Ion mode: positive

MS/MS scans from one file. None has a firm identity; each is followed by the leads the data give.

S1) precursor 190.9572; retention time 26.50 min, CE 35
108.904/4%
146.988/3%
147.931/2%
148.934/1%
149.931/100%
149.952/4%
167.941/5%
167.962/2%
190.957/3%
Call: Likely inorganic or metal-containing ion. Estimated probability 0.65.

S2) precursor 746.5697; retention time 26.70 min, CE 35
482.324/2%
496.341/1%
504.344/2%
505.348/1%
547.334/2%
601.518/5% C39H69O4+
604.539/6%
605.490/1%
605.544/6%
621.528/1%
622.485/9%
622.553/15% C35H77NO5P+
623.502/100% C34H72O7P+
623.548/2%
703.467/7%
704.471/2%
Call: C41H81NO8P+; most likely C41H80NO8P as [M+H]+. No structure assigned. Estimated probability 0.74.

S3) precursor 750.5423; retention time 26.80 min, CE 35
266.284/7% C18H36N+
291.231/4% C19H31O2+
292.299/9% C20H38N+
359.258/6% C23H35O3+
361.273/35% C23H37O3+
362.277/5%
364.261/48% C18H39NO4P+
365.264/6%
387.289/36% C25H39O3+
388.292/5%
390.276/100% C20H41NO4P+
391.280/15%
392.292/15% C20H43NO4P+
504.344/3%
604.538/5%
609.523/21% C41H69O3+
610.527/5%
625.516/50%
625.572/16%
626.520/73%
626.576/4%
626.582/4%
627.529/14%
692.498/15%
705.477/6%
706.482/3%
732.532/16% C43H75NO6P+ (H2O lost)
733.536/5%
Call: Probably PE O-38:6, C43H76NO7P, as [M+H]+. Estimated probability 0.87.
